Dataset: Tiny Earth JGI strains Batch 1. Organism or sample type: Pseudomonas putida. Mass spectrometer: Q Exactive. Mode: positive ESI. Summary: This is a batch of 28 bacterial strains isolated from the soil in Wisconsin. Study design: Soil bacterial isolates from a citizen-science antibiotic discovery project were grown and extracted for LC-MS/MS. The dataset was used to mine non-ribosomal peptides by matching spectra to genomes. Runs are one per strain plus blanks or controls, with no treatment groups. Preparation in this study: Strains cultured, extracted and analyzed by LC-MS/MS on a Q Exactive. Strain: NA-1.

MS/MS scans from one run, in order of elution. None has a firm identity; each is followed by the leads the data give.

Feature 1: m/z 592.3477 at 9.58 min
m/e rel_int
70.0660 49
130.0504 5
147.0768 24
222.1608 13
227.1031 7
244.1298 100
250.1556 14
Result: Small ions: 147.0768 C5H11N2O3+, 130.0504 C5H8NO3+.

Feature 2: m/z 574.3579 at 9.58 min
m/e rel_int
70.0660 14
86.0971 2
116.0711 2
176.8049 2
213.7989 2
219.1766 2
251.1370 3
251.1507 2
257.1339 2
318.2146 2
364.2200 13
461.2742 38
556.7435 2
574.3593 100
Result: Likely formula C28H49N5O6 ([M+Na]+, ion C28H49N5NaO6+).
Peaks:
  70.0660 = C4H8N+
  86.0971 = C5H12N+
  116.0711 = C5H10NO2+
  257.1339 = C20H17+
  318.2146 = C13H28N5O4+
  364.2200 = C14H30N5O6+
  461.2742 = C22H38N4NaO5+
  574.3593 = C28H49N5NaO6+ (precursor)
Structure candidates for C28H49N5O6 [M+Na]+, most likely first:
  0.14 CCC(C)C(N)C(=O)N1CCCC1C(=O)NC(C(=O)N1CCCC1C(=O)NC(C(=O)O)C(C)CC)C(C)CC (in silico)
  0.07 CC(C)CC(N)C(=O)N1CCCC1C(=O)NC(CC(C)C)C(=O)N1CCCC1C(=O)NC(CC(C)C)C(=O)O
  0.79 not listed

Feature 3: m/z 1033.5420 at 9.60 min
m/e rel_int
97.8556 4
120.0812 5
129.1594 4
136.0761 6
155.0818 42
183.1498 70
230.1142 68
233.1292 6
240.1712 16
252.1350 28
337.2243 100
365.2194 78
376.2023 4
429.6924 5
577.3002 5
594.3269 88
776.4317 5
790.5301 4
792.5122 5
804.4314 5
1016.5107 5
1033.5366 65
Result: Small ions: 155.0818 C7H11N2O2+, 136.0761 C8H10NO+, 120.0812 C8H10N+.
